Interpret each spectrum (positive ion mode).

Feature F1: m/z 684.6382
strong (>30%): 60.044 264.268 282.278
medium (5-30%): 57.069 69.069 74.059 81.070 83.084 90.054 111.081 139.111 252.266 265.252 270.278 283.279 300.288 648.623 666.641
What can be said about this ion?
Small ions: 111.081 C7H11O+, 83.084 C6H11+, 81.070 C6H9+, 69.069 C5H9+, 60.044 C2H6NO+. Candidate ion formulas, none certain: C44H82N3O2+, score 0.43. RT 11.2 min.

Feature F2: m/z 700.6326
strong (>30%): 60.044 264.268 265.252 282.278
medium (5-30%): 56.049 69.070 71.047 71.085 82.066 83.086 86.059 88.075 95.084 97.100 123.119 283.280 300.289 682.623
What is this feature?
Small ions: 88.075 C4H10NO+, 83.086 C6H11+, 82.066 C5H8N+, 71.085 C5H11+, 69.070 C5H9+, 60.044 C2H6NO+, 56.049 C3H6N+. Candidate ion formulas, none certain: C44H82N3O3+, score 0.49. RT 11.0 min.

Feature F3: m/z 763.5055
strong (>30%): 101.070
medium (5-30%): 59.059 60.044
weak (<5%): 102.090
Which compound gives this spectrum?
Small ions: 101.070 C4H9N2O+, 60.044 C2H6NO+, 59.059 C2H7N2+. RT 11.1 min.

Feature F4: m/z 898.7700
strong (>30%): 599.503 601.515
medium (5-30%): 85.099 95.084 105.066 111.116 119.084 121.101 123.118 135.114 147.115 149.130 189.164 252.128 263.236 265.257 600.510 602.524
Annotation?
Tentative composition C57H102NO6+. RT 12.3 min.

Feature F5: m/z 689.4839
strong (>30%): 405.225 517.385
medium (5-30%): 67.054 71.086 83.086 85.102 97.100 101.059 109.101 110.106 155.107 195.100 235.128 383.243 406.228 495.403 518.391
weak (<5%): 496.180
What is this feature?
Small ions: 155.107 C9H15O2+, 109.101 C8H13+, 85.102 C6H13+, 83.086 C6H11+, 71.086 C5H11+, 67.054 C5H7+. RT 13.2 min.

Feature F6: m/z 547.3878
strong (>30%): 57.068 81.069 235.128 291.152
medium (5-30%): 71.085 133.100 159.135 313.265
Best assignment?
Small ions: 81.069 C6H9+, 71.085 C5H11+. RT 11.1 min.

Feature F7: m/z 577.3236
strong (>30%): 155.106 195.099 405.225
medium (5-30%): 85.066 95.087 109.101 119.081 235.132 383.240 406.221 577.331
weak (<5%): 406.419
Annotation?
Small ions: 119.081 C4H11N2O2+, 109.101 C8H13+. RT 13.0 min.

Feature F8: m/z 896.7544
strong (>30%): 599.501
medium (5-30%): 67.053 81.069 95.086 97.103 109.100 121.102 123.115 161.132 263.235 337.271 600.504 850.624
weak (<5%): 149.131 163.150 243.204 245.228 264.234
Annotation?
Small ions: 161.132 C12H17+, 121.102 C9H13+, 109.100 C8H13+, 95.086 C7H11+, 81.069 C6H9+. RT 12.1 min.

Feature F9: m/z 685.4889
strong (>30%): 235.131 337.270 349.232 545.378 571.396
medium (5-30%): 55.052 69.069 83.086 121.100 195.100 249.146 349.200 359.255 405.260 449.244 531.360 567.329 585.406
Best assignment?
Small ions: 121.100 C9H13+, 83.086 C6H11+, 69.069 C5H9+. RT 10.9 min.

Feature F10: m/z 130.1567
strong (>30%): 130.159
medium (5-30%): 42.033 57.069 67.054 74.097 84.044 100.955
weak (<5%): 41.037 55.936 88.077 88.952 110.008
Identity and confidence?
Small ions: 57.069 C4H9+. RT 13.4 min.

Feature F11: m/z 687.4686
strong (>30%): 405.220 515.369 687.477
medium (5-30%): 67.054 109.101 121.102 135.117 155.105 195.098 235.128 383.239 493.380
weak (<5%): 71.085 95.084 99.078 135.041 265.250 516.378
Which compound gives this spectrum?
Small ions: 135.117 C10H15+, 121.102 C9H13+, 109.101 C8H13+, 71.085 C5H11+, 67.054 C5H7+. RT 12.9 min.

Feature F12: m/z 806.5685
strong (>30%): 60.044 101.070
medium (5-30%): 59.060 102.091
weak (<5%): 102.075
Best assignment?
Small ions: 101.070 C4H9N2O+, 60.044 C2H6NO+, 59.060 C2H7N2+. RT 11.5 min.

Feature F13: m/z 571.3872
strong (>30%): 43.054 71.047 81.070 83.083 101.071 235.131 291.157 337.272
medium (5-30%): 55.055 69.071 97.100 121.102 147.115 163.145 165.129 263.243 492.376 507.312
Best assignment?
Small ions: 121.102 C9H13+, 101.071 C4H9N2O+, 81.070 C6H9+, 55.055 C4H7+, 43.054 C3H7+. RT 10.9 min.

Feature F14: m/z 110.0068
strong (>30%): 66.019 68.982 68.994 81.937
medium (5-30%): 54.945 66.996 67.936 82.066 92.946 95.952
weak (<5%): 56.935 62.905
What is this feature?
Reads as inorganic or metal-containing ion. This scan alone may not settle the call. RT 13.4 min.

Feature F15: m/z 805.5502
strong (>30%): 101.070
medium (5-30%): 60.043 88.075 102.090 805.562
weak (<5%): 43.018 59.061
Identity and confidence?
Small ions: 101.070 C4H9N2O+, 88.075 C4H10NO+, 60.043 C2H6NO+. RT 11.5 min.

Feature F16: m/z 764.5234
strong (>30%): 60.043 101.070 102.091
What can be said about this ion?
Small ions: 101.070 C4H9N2O+, 60.043 C2H6NO+. RT 11.1 min.

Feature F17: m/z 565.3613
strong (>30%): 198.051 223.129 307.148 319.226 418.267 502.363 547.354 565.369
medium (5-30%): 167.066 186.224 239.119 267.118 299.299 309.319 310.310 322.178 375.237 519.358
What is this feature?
Precursor loses H2O to 547.354, CH2O2 to 519.358. RT 10.9 min.

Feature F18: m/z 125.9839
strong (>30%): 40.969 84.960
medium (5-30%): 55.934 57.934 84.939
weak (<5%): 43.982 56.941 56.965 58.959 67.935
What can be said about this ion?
Reads as inorganic or metal-containing ion. RT 13.5 min.

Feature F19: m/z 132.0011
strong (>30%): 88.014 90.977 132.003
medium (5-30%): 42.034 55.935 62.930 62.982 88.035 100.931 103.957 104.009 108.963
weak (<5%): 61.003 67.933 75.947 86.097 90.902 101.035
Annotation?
Reads as inorganic or metal-containing ion. This scan alone may not settle the call. RT 13.5 min.

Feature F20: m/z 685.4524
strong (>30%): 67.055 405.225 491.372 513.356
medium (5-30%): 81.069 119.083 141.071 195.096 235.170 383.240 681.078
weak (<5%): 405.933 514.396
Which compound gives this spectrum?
Small ions: 81.069 C6H9+, 67.055 C5H7+. RT 12.6 min.

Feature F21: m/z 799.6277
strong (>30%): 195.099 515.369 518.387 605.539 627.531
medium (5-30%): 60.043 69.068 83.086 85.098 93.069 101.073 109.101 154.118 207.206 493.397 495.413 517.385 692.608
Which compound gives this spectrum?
Small ions: 109.101 C8H13+, 83.086 C6H11+. RT 13.2 min.

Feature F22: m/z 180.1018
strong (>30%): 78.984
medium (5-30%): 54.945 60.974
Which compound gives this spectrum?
Tentative composition C10H14NO2+. This scan alone may not settle the call. Much of the strong signal is not assigned to this ion. RT 13.4 min.

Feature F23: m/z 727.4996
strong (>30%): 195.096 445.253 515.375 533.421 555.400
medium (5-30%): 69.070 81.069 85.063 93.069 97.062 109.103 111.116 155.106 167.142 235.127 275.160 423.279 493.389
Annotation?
Small ions: 111.116 C8H15+, 93.069 C7H9+, 81.069 C6H9+, 69.070 C5H9+. RT 12.6 min.

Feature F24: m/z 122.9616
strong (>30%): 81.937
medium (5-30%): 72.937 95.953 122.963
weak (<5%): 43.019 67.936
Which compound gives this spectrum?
Reads as inorganic or metal-containing ion. RT 13.5 min.

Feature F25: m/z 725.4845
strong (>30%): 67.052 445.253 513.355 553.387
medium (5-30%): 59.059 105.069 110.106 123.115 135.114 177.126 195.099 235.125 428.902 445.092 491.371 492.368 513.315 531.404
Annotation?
Small ions: 105.069 C8H9+. RT 12.2 min.

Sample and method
Species: Penicillium atrosanguineum
Acquired on: 6545 Q-TOF LC/MS
Preparation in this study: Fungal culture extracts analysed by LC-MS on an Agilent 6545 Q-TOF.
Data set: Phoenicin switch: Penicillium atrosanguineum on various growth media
